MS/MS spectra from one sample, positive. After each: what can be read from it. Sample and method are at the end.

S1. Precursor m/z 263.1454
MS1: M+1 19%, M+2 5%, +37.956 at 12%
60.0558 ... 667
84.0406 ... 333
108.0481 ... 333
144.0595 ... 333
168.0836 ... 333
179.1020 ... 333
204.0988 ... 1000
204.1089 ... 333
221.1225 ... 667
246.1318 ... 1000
Tentative composition C8H19N6O4+. It comes off at 390 s.
Possible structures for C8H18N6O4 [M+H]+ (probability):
Streptidine, NC(N)=NC1C(O)C(O)C(O)C(N=C(N)N)C1O: 43%
something else: 57%
Fragment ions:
221.1225 C7H17N4O4+ (CH2N2 lost)
204.1089 C6H14N5O3+ (C2H5NO lost)
204.0988 C7H14N3O4+ (CH5N3 lost)
179.1020 C6H15N2O4+ (C2H4N4 lost)

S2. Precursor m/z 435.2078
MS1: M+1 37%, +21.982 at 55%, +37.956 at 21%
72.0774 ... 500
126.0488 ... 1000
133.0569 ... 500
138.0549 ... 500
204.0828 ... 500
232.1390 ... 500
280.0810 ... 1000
Tentative composition C17H31N4O9+. A better scan would help confirm this. It comes off at 391 s.

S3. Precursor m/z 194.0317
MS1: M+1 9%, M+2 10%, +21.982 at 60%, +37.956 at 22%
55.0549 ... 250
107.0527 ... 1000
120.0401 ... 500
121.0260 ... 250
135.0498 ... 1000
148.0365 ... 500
Ion formula C6H9KN3O2+; adduct and structure open. Another ion of the same compound would help confirm this. Some main peaks are unassigned, so the spectrum may be mixed. It comes off at 391 s.

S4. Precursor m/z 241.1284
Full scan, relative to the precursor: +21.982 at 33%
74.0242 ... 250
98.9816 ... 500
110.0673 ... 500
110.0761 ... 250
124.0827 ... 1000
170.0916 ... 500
Tentative composition C10H17N4O3+. A better scan would help confirm this. It comes off at 391 s.

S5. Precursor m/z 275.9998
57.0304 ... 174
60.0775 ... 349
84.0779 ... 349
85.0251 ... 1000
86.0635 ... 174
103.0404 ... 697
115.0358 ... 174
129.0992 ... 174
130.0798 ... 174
Tentative composition C5H13KNNaO6P+. Another ion of the same compound would help confirm this. The spectrum may be mixed. It comes off at 391 s.
Fragment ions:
115.0358 C3H8NaO3+
85.0251 C2H6NaO2+

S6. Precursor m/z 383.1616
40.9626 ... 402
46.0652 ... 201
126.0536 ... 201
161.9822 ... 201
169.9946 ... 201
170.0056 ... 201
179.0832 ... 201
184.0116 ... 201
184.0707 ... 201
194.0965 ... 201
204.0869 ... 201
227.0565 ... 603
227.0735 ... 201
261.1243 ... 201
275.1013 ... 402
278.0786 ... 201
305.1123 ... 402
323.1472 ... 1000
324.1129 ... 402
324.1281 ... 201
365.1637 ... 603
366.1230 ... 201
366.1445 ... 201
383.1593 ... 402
Likely formula C13H24N6O6 ([M+Na]+, ion C13H24N6NaO6+). Another ion of the same compound would help confirm this. The spectrum may be mixed. It comes off at 393 s.
Fragment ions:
323.1472 C13H19N6O4+ (H5NaO2 lost)
46.0652 C2H8N+

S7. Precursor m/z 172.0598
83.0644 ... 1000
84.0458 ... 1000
Likely formula C7H9NO4 ([M+H]+, ion C7H10NO4+). Likely class: Carboxylic acids and derivatives. A better scan would help confirm this. The spectrum may be mixed. It comes off at 393 s.
Possible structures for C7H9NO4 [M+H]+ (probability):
1-acetyl-5-oxopyrrolidine-2-carboxylic acid, CC(=O)N1C(=O)CCC1C(=O)O: 13%
acetyl 5-oxopyrrolidine-2-carboxylate, CC(=O)OC(=O)C1CCC(=O)N1: 4%
something else: 83%
Fragment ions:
84.0458 C4H6NO+ (C3H4O3 lost)

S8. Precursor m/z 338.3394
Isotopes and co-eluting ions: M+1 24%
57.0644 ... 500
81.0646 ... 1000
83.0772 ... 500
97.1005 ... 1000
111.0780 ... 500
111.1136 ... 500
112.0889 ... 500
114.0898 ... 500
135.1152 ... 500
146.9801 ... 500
Tentative composition C22H44NO+. This spectrum alone may not be enough to confirm it. Some main peaks are unassigned, so the spectrum may be mixed. It comes off at 393 s.

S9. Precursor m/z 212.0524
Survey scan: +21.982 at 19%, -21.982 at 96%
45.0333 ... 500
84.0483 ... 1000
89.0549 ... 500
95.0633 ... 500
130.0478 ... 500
Tentative composition C7H11NNaO5+. Some main peaks are unassigned, so the spectrum may be mixed. It comes off at 394 s.

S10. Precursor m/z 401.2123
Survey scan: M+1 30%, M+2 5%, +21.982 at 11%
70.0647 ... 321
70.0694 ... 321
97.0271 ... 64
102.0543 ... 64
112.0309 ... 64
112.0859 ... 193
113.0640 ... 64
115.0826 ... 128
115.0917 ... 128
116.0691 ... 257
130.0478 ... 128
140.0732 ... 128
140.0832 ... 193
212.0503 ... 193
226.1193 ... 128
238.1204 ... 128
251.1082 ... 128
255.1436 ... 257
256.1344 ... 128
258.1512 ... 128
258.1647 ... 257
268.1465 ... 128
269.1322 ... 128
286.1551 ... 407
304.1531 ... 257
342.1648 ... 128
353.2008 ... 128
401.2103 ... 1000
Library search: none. No confident formula. Low-mass fragments fit 116.0691 C5H10NO2+, 102.0543 C4H8NO2+, 70.0647 C4H8N+. Often a marker: 70.0647 (proline immonium); isomers are possible. It comes off at 394 s.

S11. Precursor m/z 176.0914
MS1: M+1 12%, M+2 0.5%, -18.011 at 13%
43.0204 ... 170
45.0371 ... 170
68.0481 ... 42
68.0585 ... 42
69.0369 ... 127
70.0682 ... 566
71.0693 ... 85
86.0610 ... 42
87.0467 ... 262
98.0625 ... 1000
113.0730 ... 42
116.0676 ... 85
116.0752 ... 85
Tentative composition C7H14NO4+. This spectrum alone may not be enough to confirm it. Some main peaks are unassigned, so the spectrum may be mixed. It comes off at 395 s.

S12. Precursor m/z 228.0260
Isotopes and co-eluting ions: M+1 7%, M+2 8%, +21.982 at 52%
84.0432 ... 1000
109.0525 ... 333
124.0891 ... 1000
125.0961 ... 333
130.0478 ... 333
Ion formula C7H11KNO5+; adduct and structure open. Another ion of the same compound would help confirm this. It comes off at 395 s.

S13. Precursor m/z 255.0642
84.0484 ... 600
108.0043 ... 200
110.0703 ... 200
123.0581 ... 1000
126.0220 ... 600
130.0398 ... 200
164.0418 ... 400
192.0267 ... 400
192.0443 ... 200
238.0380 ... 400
[M+H]+ of C7H14N2O6S, probably Glutaurine, NC(CCC(=O)NCCS(=O)(=O)O)C(=O)O. Likely class: Carboxylic acids and derivatives. It comes off at 395 s.
Possible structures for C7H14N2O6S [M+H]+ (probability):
Glutaurine, NC(CCC(=O)NCCS(=O)(=O)O)C(=O)O: 75%
something else: 25%
Fragment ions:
238.0380 C7H12NO6S+ (NH3 lost)
126.0220 C2H8NO3S+
123.0581 C3H11N2OS+

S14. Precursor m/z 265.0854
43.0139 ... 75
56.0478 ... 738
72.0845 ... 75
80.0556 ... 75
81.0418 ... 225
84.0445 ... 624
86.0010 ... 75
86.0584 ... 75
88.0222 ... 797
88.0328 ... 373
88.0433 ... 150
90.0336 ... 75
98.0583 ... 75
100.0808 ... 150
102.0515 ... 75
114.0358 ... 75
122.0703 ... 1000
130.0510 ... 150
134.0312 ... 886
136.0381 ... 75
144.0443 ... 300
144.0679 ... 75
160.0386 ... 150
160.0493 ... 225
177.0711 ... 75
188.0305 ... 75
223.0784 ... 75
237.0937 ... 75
Likely formula C9H16N2O5S ([M+H]+, ion C9H17N2O5S+). It comes off at 395 s.
Possible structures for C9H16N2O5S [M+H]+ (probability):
N-Acetylcystathionine, CC(=O)NC(CSCCC(N)C(=O)O)C(=O)O: 44%
something else: 56%
Fragment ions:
160.0386 C9H6NO2+
144.0443 C9H6NO+
130.0510 C5H8NO3+
114.0358 C5H8NS+
90.0336 C6H4N+
88.0222 C3H6NS+
84.0445 C4H6NO+

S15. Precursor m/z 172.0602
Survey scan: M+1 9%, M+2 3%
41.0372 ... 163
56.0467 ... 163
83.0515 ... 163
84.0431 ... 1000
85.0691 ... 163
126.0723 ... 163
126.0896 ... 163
Tentative composition C7H10NO4+. It comes off at 396 s.
Fragment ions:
84.0431 C4H6NO+ (C3H4O3 lost)
41.0372 C3H5+

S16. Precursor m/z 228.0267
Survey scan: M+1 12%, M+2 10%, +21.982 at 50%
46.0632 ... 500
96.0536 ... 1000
Ion formula C7H11KNO5+; adduct and structure open. Another ion of the same compound would help confirm this. Some main peaks are unassigned, so the spectrum may be mixed. It comes off at 396 s.

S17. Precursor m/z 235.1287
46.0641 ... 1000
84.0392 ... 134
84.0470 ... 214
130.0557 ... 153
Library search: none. Candidate ion formulas, none certain: C9H19N2O5+ (score 0.09, explains 45%). Low-mass fragments fit 46.0641 C2H8N+. The spectrum may be mixed. It comes off at 396 s.

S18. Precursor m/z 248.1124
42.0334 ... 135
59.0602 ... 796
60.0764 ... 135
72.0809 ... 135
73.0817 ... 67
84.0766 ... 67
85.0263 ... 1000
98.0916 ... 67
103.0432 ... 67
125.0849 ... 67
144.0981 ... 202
Likely formula C10H17NO6 ([M+H]+, ion C10H18NO6+). Some main peaks are unassigned, so the spectrum may be mixed. It comes off at 396 s.

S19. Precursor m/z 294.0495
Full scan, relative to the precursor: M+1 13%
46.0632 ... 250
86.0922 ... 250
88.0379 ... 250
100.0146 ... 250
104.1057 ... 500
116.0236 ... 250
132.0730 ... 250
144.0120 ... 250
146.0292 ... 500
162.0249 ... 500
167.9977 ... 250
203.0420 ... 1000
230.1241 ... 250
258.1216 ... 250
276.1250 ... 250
Tentative composition C8H18KNO6P+. Another ion of the same compound would help confirm this. Some main peaks are unassigned, so the spectrum may be mixed. It comes off at 396 s.

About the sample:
Sample origin: Homo sapiens
MS platform: ABI Sciex 6600 TripleTOF
This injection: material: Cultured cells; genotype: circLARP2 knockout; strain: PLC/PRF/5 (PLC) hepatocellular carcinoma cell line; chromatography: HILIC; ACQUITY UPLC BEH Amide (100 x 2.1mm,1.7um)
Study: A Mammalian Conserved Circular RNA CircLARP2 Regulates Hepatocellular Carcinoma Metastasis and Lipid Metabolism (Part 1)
